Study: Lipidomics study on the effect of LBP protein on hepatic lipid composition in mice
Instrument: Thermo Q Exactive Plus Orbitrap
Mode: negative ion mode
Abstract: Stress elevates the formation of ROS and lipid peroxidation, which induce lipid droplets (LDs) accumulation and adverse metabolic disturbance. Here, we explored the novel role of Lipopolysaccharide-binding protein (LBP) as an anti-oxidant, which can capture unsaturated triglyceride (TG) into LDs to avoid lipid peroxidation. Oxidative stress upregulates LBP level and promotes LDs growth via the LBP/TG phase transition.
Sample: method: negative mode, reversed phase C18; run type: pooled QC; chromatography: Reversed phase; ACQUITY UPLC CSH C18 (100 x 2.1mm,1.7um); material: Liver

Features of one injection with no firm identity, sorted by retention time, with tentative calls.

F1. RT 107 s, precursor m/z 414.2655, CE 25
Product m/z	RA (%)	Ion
77.076	2
101.994	2
104.034	10	C3H6NO3-
301.226	4
309.224	2
340.267	2
350.385	2
366.241	3
384.254	42	C24H34NO3- (loss of CH2O)
414.267	100	C25H36NO4- precursor
Best ion formula, uncertain: C25H36NO4-. A better scan would help confirm this. Estimated probability 0.85.

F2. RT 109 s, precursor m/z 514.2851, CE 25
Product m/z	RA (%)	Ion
182.123	1
228.962	2
301.226	1
303.233	17	C20H31O2-
317.250	1
514.284	100	C26H44NO7S- precursor
Best ion formula, uncertain: C26H44NO7S-. A better scan would help confirm this. Estimated probability 0.87.
Possible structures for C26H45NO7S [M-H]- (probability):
9% CC(CCC(=O)NCCS(=O)(=O)O)C1CCC2C3(O)CCC4CC(O)CCC4(C)C3CC(O)C12C
4% taurohyocholic acid, CC(CCC(=O)NCCS(=O)(=O)O)C1CCC2C3C(O)C(O)C4CC(O)CCC4(C)C3CCC12C
4% Taurocholic acid, CC(CCC(=O)NCCS(=O)(=O)O)C1CCC2C3C(O)CC4CC(O)CCC4(C)C3CC(O)C12C
83% none of these

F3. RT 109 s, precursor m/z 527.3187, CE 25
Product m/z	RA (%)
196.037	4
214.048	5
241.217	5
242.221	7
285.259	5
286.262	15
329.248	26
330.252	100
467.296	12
Candidate ion formulas, none certain: C23H47N2O11- (score 0.27, explains 83%). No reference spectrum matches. The spectrum may be mixed.

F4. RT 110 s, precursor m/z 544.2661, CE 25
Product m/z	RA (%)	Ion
78.958	3
152.995	51
196.037	5
279.233	100	C18H31O2-
457.234	19	C21H39NaO7P- (loss of C3H5NO2)
476.278	57	C23H43NO7P- (loss of CHNaO2)
544.268	6	C24H44NNaO9P- precursor
A weak lead: LPE 18:2, C23H44NO7P, [M-H+HCOONa]-. This ion alone may not settle the call. Estimated probability 0.58.

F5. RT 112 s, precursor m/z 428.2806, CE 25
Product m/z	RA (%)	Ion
115.919	11
226.970	10
295.234	4
301.216	11
366.241	7
384.254	100	C24H34NO3- (loss of C2H4O)
401.031	5
428.280	44	C26H38NO4- precursor
C26H38NO4-; most likely C26H39NO4 as [M-H]-. No structure assigned. A better scan would help confirm this. Estimated probability 0.82.
Possible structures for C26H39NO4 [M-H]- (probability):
40% Antibiotic PF 1052, CCC(C)C1C(=O)C(=C(O)C2C3C(C)CC(C)CC3C=CC2C2(C)OC2C)C(=O)N1C
12% Trichobotrysin A, CCC(C)C1C(=O)C(=C(O)C2C3C(C)CCCC3C=C(C)C2C2(C)OC2C)C(=O)N1C
4% CC1=CC2CC(C)CC(C)C2C(C(O)=C2C(=O)C(C(C)C)N(C)C2=O)C1C1(C)OC1C
4% CC(C)NC(=O)CCCC=CCC1C(O)CC(O)C1C=CC(O)CCc1ccccc1
40% none of these

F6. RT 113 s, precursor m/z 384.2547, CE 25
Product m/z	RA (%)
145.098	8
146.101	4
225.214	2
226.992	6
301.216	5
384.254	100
Composition C24H34NO3-; not identified further. Possibly formed in the source.

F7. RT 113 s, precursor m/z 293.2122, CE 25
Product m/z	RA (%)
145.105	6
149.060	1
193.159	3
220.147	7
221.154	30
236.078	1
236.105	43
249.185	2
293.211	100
Best ion formula, uncertain: C18H29O3-. This spectrum alone may not be enough to confirm it.

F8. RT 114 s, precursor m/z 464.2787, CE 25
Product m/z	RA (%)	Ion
196.038	9	C5H11NO5P-
267.233	100	C17H31O2- (loss of C5H12NO5P)
464.278	40	C22H43NO7P- precursor
Likely the lipid LPE 17:1 (C22H44NO7P, [M-H]-). Estimated probability 0.75.
